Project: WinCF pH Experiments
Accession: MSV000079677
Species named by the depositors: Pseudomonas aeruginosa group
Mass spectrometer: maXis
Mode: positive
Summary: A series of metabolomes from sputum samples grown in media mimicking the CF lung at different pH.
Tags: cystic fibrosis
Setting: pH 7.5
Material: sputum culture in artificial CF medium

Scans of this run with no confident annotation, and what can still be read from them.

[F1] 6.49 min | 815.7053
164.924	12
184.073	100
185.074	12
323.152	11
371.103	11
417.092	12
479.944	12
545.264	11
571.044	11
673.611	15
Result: Tentative composition C47H96N2O6P+. This scan alone may not settle the call.

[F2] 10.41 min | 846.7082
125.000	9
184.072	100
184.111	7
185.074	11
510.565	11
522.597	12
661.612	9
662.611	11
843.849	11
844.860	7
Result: Tentative composition C48H98N2O7P+. The selected precursor is its M+1 isotope peak.

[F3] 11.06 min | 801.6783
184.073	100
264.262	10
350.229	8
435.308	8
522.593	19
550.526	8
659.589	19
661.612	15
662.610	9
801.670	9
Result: No formula scored well. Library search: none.

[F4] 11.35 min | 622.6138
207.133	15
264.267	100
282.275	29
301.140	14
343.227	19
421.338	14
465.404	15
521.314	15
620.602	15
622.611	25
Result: Probably Cer 40:1;O2, C40H79NO3, as [M+H]+. Some main peaks are unassigned, so the spectrum may be mixed.
